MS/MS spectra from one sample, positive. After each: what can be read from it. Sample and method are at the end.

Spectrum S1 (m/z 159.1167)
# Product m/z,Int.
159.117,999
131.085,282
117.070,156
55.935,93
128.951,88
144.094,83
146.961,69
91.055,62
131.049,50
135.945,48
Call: The ion is C12H15+. This scan alone may not settle the call. Estimated probability 0.96. It comes off at 227 s.

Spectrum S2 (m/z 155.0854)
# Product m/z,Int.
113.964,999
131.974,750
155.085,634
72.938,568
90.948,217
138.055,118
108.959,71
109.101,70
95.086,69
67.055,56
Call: The ion is C12H11+. May be an in-source fragment. Much of the strong signal is not assigned to this ion. It comes off at 227 s.

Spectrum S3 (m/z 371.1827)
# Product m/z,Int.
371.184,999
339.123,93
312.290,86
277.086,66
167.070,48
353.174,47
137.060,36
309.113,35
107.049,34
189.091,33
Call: Best ion formula, uncertain: C20H28NaO5+. It comes off at 229 s.

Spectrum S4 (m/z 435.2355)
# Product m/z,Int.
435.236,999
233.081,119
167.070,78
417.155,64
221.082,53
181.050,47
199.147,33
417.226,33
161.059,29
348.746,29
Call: Best ion formula, uncertain: C22H36NaO7+. Estimated probability 0.65. It comes off at 229 s.

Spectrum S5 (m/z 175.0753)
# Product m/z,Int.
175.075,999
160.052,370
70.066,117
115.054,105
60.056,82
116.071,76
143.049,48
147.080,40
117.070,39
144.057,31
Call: Precursor loses CO to 147.080, CH4O to 143.049, C2H4O2 to 115.054. By mass alone: 143.049 C10H7O+, 117.070 C9H9+, 115.054 C9H7+. It comes off at 234 s.

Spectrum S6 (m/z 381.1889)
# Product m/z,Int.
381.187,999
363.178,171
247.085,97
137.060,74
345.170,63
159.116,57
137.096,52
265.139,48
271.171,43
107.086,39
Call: By mass alone: 137.096 C9H13O+, 107.086 C8H11+. It comes off at 235 s.

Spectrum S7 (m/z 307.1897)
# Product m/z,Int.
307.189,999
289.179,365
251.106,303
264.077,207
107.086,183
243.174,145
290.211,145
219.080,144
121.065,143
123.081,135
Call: Precursor loses H2O to 289.179, CH2O2 + H2O to 243.174. By mass alone: 123.081 C8H11O+, 121.065 C8H9O+, 107.086 C8H11+. It comes off at 235 s.

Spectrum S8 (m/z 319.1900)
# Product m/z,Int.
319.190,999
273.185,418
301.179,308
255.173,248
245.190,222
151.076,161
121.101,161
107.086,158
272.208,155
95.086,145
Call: Fragments: 273.185 C18H25O2+, 245.190 C17H25O+, 151.076 C9H11O2+, 121.101 C9H13+, 107.086 C8H11+, 95.086 C7H11+. Likely formula C19H26O4 ([M+H]+, ion C19H27O4+). Estimated probability 0.82. It comes off at 235 s.
Ranked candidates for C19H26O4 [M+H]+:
- CC1CCC2C(C)CC3C4C(C)(C)OC(=O)C4(C)C(=O)C23C1=O, p=6%
- elisabanolide, CC1CCC2C(C)C3CC2(C1=O)C(=O)C1(C)C(=O)OC(C)(C)C31, p=4%
- something else, p=90%

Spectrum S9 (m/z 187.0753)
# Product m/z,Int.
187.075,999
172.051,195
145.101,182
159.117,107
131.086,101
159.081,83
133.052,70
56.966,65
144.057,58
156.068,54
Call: Best ion formula, uncertain: C12H11O2+. It comes off at 236 s.

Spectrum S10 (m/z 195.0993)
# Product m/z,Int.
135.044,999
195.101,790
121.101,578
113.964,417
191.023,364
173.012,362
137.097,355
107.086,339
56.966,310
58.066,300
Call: Best ion formula, uncertain: C9H16NaO3+. The call may need more than this one scan. It comes off at 236 s.

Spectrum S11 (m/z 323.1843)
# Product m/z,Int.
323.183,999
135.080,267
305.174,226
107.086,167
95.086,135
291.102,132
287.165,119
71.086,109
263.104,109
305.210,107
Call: Precursor loses H2O to 305.174. By mass alone: 135.080 C9H11O+, 107.086 C8H11+, 95.086 C7H11+. It comes off at 237 s.

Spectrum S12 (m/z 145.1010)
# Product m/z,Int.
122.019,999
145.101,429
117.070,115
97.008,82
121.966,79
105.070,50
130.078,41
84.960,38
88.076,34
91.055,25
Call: The ion is C11H13+. May be an in-source fragment. Much of the strong signal is not assigned to this ion. It comes off at 239 s.

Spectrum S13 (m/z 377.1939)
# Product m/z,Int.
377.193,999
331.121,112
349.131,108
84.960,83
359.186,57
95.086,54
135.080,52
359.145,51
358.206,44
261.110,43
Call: Best ion formula, uncertain: C19H30NaO6+. This scan alone may not settle the call. It comes off at 241 s.

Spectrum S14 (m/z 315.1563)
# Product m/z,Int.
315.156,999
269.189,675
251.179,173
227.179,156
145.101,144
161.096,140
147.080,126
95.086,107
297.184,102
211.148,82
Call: Likely formula C17H24O4 ([M+Na]+, ion C17H24NaO4+). It comes off at 242 s.

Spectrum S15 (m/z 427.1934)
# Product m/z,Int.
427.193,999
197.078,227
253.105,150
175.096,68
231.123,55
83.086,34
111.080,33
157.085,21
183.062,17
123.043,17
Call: Fragment formulas: 253.105 C11H18NaO5+, 197.078 C8H14NaO4+, 175.096 C8H15O4+. Best ion formula, uncertain: C19H32NaO9+. It comes off at 243 s.

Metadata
Instrument: Q Exactive
Study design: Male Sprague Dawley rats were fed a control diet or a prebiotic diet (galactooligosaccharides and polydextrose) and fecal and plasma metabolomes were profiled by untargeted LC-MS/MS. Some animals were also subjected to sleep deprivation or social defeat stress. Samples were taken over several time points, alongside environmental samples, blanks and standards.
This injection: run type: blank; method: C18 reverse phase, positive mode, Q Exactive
Data set: ONR Primary - Stool and Plasma
